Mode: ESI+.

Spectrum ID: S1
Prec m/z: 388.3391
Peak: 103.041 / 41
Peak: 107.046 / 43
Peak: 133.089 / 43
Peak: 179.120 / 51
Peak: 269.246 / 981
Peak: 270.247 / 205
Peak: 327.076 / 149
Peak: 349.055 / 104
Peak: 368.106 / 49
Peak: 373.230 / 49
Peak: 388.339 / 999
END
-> Best ion formula, uncertain: C22H46NO4+. This scan alone may not settle the call. Estimated probability 0.72. Retention time: 5.9 min.

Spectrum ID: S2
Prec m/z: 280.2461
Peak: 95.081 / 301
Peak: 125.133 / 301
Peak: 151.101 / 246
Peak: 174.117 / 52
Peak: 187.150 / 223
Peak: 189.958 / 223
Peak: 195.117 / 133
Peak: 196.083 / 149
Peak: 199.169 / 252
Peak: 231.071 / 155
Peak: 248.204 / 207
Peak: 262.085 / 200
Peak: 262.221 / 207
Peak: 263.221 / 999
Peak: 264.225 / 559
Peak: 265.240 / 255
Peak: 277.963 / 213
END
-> Neutral losses: NH3 to 263.221. No confident formula. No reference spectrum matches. Retention time: 5.1 min.

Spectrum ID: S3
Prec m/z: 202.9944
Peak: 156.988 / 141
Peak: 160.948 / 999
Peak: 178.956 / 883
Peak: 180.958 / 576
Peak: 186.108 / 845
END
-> Neutral losses: C3H6 to 160.948, CH2O2 to 156.988. No confident formula. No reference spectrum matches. Retention time: 9.6 min.

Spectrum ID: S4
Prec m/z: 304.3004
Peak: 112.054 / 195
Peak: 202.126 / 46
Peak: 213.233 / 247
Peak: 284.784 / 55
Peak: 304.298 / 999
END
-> Best ion formula, uncertain: C21H38N+. This scan alone may not settle the call. Retention time: 9.4 min.

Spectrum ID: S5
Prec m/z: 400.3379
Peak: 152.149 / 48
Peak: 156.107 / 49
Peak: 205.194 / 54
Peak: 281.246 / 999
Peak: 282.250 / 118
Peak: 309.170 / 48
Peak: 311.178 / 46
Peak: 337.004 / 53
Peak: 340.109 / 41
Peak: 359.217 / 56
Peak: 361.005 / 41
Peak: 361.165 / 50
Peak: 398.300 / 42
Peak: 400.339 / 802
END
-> Composition C23H46NO4+; not identified further. This scan alone may not settle the call. Estimated probability 0.93. Retention time: 5.7 min.

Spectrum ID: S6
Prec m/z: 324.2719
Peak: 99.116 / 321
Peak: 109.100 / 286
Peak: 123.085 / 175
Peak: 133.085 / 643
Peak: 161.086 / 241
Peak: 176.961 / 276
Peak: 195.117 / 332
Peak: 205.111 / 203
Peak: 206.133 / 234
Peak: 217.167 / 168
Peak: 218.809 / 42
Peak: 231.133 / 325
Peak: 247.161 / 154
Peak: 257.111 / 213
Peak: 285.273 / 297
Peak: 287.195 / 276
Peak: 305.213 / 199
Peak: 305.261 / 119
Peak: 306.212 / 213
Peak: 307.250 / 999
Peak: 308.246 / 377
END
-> Fragments: 307.250 C16H35O5+, 133.085 C6H13O3+. Best ion formula, uncertain: C16H38NO5+. Retention time: 5.2 min.

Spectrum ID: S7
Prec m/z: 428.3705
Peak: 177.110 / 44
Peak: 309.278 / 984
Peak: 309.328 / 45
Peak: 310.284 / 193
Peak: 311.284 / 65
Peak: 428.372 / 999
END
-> Ion C25H50NO4+, likely [M]+ of C25H50NO4; structure open. Estimated probability 0.79. Retention time: 6.4 min.
Ranked candidates for C25H50NO4 [M]+: CCCCCCCCC=CCCCCCCCC(=O)OCC[N+](C)(CCO)CCO 38%; none of these 62%

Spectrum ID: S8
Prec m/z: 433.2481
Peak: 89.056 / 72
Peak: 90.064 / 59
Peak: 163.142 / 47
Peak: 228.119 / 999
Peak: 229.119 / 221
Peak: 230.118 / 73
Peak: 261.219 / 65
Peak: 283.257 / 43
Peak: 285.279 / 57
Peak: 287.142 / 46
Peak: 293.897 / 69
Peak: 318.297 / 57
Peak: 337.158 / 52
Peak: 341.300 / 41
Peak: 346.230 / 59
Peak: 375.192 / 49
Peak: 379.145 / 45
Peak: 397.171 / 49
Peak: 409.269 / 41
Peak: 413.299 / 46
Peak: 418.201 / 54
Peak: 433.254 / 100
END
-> Best ion formula, uncertain: C18H38N2NaO8+. This ion alone may not settle the call. Estimated probability 0.67. Retention time: 7.5 min.

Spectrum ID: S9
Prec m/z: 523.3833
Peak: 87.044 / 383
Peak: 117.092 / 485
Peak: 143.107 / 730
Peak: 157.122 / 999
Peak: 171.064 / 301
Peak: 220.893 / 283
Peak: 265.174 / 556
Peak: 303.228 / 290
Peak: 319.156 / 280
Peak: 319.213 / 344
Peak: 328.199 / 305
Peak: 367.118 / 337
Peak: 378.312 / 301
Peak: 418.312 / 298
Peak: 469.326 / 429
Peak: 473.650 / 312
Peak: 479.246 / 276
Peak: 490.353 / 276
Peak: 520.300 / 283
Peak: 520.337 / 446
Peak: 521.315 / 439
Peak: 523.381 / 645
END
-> Low-mass fragments fit 117.092 C6H13O2+, 87.044 C4H7O2+. No confident formula. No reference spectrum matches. Retention time: 5.7 min.

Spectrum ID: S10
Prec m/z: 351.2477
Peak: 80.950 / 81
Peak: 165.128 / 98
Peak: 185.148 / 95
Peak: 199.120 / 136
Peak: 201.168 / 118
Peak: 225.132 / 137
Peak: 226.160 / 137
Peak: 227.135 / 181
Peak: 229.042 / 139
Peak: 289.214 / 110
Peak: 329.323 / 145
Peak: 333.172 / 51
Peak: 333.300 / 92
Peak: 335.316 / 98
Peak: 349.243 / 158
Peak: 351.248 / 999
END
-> Best ion formula, uncertain: C19H36NaO4+. This ion alone may not settle the call. Much of the strong signal is not assigned to this ion. Retention time: 6.8 min.

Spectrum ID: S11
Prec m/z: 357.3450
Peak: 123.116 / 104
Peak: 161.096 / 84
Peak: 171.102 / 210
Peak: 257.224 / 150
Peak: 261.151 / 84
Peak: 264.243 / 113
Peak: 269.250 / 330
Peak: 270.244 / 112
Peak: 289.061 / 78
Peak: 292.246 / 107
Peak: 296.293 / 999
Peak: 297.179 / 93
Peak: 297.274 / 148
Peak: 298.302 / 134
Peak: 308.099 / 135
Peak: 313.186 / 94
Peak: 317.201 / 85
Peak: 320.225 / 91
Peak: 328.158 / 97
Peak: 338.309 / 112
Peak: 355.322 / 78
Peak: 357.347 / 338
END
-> Tentative formulas, best first: C21H45N2O2+ (43% of fragment height). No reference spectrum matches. Retention time: 5.9 min.

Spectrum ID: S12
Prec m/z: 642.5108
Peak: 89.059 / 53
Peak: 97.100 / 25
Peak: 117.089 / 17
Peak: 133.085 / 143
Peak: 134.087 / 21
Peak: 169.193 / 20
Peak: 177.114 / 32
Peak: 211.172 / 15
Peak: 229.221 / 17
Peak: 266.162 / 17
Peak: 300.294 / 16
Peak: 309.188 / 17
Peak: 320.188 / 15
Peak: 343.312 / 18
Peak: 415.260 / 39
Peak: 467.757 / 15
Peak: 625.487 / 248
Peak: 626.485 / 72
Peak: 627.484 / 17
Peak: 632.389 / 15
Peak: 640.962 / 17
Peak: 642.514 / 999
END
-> Neutral losses: NH3 to 625.487. Low-mass fragments fit 169.193 C12H25+, 97.100 C7H13+, 89.059 C4H9O2+. No confident formula. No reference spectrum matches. Retention time: 7.6 min.

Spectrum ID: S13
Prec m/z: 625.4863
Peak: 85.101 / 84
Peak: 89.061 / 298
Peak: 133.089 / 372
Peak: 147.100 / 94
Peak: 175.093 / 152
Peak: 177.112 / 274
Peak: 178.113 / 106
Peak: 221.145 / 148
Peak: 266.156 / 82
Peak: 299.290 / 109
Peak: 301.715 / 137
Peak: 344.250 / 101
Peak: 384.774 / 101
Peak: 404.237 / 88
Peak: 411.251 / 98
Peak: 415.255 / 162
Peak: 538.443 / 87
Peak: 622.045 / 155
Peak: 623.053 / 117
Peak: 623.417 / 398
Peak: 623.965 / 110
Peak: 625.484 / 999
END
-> Low-mass fragments fit 89.061 C4H9O2+, 85.101 C6H13+. No confident formula. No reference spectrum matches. Retention time: 7.6 min.

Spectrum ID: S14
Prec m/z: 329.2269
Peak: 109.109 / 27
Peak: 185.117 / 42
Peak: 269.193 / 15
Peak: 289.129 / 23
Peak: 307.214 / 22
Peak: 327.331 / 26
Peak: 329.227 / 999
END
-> Best ion formula, uncertain: C16H34NaO5+. This ion alone may not settle the call. Retention time: 5.2 min.

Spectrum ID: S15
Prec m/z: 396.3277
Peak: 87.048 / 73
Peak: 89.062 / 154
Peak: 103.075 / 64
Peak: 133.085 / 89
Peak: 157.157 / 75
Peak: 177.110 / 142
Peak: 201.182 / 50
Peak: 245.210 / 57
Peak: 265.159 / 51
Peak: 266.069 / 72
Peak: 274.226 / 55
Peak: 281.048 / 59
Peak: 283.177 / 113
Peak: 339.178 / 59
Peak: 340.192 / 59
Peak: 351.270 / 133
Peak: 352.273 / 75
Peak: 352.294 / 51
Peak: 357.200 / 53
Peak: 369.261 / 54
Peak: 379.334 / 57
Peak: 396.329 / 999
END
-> Neutral losses: C2H7N to 351.270. No confident formula. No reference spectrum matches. Retention time: 5.2 min.

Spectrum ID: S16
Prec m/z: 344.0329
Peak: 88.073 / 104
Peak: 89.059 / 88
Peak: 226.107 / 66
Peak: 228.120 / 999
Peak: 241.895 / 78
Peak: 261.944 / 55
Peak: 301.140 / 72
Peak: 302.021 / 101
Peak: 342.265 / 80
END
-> Neutral losses: C2H2O to 302.021. Low-mass fragments fit 89.059 C4H9O2+. No confident formula. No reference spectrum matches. Retention time: 9.8 min.

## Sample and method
Sample origin: Homo sapiens
Instrument: maXis
Preparation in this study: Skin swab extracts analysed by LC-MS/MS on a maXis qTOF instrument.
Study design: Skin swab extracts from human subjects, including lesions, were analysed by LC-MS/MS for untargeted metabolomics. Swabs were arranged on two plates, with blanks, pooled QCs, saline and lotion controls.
Sample: material: skin swab extract
Title: skin swabs
Tags: skin swabs, lesions
